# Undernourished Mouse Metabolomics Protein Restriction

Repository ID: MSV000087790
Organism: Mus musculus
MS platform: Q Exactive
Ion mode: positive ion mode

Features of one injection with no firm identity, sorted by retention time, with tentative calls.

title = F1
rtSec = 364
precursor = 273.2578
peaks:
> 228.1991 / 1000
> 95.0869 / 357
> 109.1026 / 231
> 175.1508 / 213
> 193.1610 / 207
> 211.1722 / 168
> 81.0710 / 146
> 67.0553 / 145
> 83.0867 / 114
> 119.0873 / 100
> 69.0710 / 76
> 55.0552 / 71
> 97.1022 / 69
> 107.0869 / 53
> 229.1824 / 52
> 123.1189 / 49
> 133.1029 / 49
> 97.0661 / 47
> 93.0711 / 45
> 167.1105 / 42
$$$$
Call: Losses from the precursor: C2H7N to 228.1991. Small ions: 109.1026 C8H13+, 107.0869 C8H11+, 97.1022 C7H13+, 95.0869 C7H11+, 83.0867 C6H11+, 81.0710 C6H9+, 69.0710 C5H9+, 67.0553 C5H7+, 55.0552 C4H7+.

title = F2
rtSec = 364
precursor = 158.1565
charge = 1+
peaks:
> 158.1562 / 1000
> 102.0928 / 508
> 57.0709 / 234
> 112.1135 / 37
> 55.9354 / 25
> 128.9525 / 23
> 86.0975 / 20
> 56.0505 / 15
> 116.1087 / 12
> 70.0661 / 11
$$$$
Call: Losses from the precursor: C4H8 to 102.0928. Small ions: 112.1135 C7H14N+, 102.0928 C5H12NO+, 57.0709 C4H9+.

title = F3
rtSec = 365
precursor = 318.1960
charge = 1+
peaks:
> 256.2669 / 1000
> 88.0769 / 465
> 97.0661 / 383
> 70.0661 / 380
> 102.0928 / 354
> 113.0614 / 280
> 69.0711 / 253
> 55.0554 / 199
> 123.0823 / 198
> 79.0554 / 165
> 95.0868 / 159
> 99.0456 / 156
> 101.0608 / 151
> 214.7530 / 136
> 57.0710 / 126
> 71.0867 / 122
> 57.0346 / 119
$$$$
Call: Small ions: 113.0614 C6H9O2+, 102.0928 C5H12NO+, 99.0456 C5H7O2+, 95.0868 C7H11+, 88.0769 C4H10NO+, 79.0554 C6H7+, 71.0867 C5H11+, 70.0661 C4H8N+, 69.0711 C5H9+, 57.0710 C4H9+, 57.0346 C3H5O+, 55.0554 C4H7+. Commonly read as 70.0661 (proline immonium), though other structures fit.

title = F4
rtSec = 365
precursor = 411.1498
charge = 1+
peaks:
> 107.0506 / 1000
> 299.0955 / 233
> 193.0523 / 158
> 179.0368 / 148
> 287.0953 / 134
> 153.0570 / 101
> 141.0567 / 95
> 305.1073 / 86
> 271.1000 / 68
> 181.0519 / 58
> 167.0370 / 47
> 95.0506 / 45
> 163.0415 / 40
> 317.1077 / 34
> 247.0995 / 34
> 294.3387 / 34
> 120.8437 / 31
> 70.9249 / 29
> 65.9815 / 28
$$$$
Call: Formula candidates: C21H23N4O3S+, score 0.15.

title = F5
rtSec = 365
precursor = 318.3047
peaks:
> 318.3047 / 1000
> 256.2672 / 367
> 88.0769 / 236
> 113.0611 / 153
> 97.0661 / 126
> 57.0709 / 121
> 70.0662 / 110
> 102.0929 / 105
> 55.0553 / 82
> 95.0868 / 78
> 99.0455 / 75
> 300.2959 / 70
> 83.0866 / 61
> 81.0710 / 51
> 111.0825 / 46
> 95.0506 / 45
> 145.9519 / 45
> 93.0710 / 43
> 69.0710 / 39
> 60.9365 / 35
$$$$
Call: Losses from the precursor: H2O to 300.2959. Small ions: 113.0611 C6H9O2+, 102.0929 C5H12NO+, 99.0455 C5H7O2+, 97.0661 C6H9O+, 95.0868 C7H11+, 95.0506 C6H7O+, 93.0710 C7H9+, 88.0769 C4H10NO+, 83.0866 C6H11+, 81.0710 C6H9+, 70.0662 C4H8N+, 69.0710 C5H9+, 57.0709 C4H9+, 55.0553 C4H7+. Commonly read as 70.0662 (proline immonium), though other structures fit.

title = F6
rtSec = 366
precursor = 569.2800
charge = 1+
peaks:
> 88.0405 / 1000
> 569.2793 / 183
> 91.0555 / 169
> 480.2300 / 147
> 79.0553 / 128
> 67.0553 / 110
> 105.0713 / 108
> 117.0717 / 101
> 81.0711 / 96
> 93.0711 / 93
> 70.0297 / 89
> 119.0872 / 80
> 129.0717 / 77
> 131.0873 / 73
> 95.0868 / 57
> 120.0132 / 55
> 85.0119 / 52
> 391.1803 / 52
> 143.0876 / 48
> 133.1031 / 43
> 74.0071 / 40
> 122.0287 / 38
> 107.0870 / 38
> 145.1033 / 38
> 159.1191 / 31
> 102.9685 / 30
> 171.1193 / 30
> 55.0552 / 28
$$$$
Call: Small ions: 95.0868 C7H11+, 93.0711 C7H9+, 88.0405 C3H6NO2+, 81.0711 C6H9+, 79.0553 C6H7+, 70.0297 C3H4NO+, 67.0553 C5H7+.

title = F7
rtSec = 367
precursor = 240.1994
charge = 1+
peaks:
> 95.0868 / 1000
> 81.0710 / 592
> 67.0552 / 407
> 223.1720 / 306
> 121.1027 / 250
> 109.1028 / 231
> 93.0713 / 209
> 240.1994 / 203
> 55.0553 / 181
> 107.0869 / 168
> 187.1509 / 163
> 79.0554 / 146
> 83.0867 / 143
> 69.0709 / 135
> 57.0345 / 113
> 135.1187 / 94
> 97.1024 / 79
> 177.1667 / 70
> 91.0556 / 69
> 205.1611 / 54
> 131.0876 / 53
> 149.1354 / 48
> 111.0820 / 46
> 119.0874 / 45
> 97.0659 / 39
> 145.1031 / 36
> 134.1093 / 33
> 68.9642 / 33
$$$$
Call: Losses from the precursor: NH3 to 223.1720. Small ions: 121.1027 C9H13+, 109.1028 C8H13+, 107.0869 C8H11+, 97.1024 C7H13+, 95.0868 C7H11+, 93.0713 C7H9+, 83.0867 C6H11+, 81.0710 C6H9+, 79.0554 C6H7+, 69.0709 C5H9+, 67.0552 C5H7+, 57.0345 C3H5O+, 55.0553 C4H7+.

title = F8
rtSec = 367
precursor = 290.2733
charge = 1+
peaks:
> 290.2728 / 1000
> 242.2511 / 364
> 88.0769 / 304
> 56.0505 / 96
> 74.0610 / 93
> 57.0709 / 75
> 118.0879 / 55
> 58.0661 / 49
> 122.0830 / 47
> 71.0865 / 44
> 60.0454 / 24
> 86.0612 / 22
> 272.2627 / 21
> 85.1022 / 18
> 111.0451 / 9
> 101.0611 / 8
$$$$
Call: Small ions: 118.0879 C5H12NO2+, 88.0769 C4H10NO+, 86.0612 C4H8NO+, 85.1022 C6H13+, 74.0610 C3H8NO+, 71.0865 C5H11+, 60.0454 C2H6NO+, 58.0661 C3H8N+, 57.0709 C4H9+, 56.0505 C3H6N+.

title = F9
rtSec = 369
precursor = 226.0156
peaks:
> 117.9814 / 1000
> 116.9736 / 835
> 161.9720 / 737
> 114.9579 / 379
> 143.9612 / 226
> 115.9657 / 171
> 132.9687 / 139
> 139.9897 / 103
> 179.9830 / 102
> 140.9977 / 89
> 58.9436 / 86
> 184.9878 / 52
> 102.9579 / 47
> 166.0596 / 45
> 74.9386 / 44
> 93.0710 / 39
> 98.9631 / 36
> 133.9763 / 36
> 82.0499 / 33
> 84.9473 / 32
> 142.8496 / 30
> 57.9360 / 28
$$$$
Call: Likely inorganic or metal-containing ion. (p = 0.80)

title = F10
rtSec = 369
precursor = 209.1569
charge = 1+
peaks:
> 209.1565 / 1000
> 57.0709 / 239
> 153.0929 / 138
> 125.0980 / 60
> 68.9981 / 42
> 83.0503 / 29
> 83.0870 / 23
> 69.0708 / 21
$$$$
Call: Losses from the precursor: C4H8 to 153.0929. Small ions: 83.0870 C6H11+, 57.0709 C4H9+.

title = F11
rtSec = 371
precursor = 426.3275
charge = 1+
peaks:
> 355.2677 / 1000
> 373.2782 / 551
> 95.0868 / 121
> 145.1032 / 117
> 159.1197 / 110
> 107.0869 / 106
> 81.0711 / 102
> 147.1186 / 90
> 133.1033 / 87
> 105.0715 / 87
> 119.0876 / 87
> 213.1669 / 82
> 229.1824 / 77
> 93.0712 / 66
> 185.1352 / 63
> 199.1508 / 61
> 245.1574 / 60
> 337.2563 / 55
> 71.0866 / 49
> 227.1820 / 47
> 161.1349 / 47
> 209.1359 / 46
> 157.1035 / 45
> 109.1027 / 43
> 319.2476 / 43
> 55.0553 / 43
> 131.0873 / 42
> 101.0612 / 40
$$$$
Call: Small ions: 107.0869 C8H11+, 95.0868 C7H11+, 93.0712 C7H9+, 81.0711 C6H9+.

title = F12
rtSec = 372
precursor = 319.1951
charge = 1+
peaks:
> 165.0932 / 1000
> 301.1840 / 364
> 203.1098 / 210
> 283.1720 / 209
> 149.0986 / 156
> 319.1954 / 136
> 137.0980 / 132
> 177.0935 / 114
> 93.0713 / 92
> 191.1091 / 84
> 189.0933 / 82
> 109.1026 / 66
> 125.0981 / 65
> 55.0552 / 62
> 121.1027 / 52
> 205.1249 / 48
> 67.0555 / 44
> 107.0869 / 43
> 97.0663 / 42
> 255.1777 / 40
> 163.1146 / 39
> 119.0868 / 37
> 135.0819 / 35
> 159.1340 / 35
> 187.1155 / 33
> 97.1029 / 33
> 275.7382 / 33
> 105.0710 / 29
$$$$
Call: Formula candidates: C16H31O4S+, score 0.23. Losses from the precursor: H2O to 301.1840, 2 H2O to 283.1720. Small ions: 121.1027 C9H13+, 109.1026 C8H13+, 93.0713 C7H9+, 55.0552 C4H7+.

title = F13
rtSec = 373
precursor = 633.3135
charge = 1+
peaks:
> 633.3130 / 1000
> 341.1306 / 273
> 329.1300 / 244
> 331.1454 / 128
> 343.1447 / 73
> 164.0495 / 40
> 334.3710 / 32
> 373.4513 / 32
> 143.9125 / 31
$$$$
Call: Formula candidates: C43H41N2O3+, score 0.60. Top candidate: [M+H]+ of C43H40N2O3.

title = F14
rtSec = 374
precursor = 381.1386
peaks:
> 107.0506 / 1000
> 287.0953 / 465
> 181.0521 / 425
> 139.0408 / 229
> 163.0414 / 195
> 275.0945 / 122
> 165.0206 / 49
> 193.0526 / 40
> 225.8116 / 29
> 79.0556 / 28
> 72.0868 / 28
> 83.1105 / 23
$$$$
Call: Formula candidates: C20H21N4O2S+, score 0.11.

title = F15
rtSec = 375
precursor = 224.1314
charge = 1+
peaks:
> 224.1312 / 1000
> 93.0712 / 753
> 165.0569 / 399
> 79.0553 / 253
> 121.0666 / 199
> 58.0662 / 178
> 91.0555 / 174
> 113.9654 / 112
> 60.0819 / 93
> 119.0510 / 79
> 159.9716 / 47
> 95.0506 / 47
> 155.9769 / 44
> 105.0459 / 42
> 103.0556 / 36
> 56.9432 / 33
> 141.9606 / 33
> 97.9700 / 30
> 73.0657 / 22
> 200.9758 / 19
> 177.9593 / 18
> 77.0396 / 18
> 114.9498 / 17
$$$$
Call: Formula candidates: C9H22NO3S+, score 0.56. Assuming C9H22NO3S+: fragment formulas: 165.0569 C6H13O3S+, 119.0510 C5H11OS+, 103.0556 C8H7+, 95.0506 C6H7O+, 93.0712 C7H9+, 91.0555 C7H7+, 79.0553 C6H7+, 60.0819 C3H10N+, 58.0662 C3H8N+. Losses from the precursor: C3H9N to 165.0569.

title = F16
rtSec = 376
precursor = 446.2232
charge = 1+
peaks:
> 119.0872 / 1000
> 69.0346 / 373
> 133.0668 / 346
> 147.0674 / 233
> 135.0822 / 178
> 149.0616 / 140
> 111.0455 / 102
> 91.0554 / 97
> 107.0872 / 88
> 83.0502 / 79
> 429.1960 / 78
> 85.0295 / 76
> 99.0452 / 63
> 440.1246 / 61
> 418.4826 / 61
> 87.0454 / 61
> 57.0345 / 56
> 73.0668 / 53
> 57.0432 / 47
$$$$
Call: Small ions: 111.0455 C6H7O2+, 107.0872 C8H11+, 87.0454 C4H7O2+, 85.0295 C4H5O2+, 57.0345 C3H5O+.

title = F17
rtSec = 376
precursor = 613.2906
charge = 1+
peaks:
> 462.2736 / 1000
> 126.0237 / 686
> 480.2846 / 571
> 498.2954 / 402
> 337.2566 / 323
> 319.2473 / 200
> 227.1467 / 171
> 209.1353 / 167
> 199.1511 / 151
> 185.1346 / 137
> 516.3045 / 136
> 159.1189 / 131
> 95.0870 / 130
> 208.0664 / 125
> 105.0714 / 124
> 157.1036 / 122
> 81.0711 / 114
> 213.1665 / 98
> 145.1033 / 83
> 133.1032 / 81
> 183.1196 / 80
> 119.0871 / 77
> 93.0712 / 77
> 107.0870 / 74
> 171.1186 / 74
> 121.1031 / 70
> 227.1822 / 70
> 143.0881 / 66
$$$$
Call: Tentatively 3-Sulfocholyltaurine, CC(CCC(=O)NCCS(=O)(=O)O)C1CCC2C3C(O)CC4CC(OS(=O)(=O)O)CCC4(C)C3CC(O)C12C or a related isomer (C26H45NO10S2, [M+NH4]+). Class: Steroids and steroid derivatives. (p = 0.52).
Candidates for C26H45NO10S2 [M+NH4]+, with the chance of each: 3-Sulfocholyltaurine, CC(CCC(=O)NCCS(=O)(=O)O)C1CCC2C3C(O)CC4CC(OS(=O)(=O)O)CCC4(C)C3CC(O)C12C, p=0.26 | CC(CCC(=O)NCCS(=O)(=O)O)C1CCC2C3C(OS(=O)(=O)O)CC4CC(O)CCC4(C)C3CC(O)C12C, p=0.16 | none of these, p=0.58
Annotated peaks: 81.0711 C6H9+ | 93.0712 C7H9+ | 95.0870 C7H11+ | 105.0714 C8H9+ | 107.0870 C8H11+ | 119.0871 C9H11+ | 133.1032 C7H17S+ | 143.0881 C8H15S+ | 145.1033 C8H17S+ | 157.1036 C9H17S+ | 159.1189 C9H19S+ | 183.1196 C11H19S+ | 185.1346 C11H21S+ | 199.1511 C12H23S+ | 209.1353 C13H21S+ | 213.1665 C13H25S+ | 227.1467 C13H23OS+ | 227.1822 C14H27S+ | 498.2954 C23H48NO6S2+

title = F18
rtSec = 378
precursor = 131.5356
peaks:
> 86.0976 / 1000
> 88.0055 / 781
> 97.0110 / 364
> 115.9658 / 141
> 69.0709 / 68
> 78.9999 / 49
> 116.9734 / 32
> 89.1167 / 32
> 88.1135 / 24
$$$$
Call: Not annotated.

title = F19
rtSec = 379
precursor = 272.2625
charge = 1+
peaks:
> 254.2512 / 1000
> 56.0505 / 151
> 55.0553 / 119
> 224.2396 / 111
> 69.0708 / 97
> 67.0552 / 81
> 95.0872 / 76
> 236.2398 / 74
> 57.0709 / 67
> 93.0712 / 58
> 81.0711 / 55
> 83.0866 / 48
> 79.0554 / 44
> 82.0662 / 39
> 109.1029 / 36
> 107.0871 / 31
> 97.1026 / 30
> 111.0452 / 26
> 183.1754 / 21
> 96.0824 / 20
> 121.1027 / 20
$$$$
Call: Losses from the precursor: H2O to 254.2512. Small ions: 69.0708 C5H9+, 67.0552 C5H7+, 57.0709 C4H9+, 56.0505 C3H6N+, 55.0553 C4H7+.
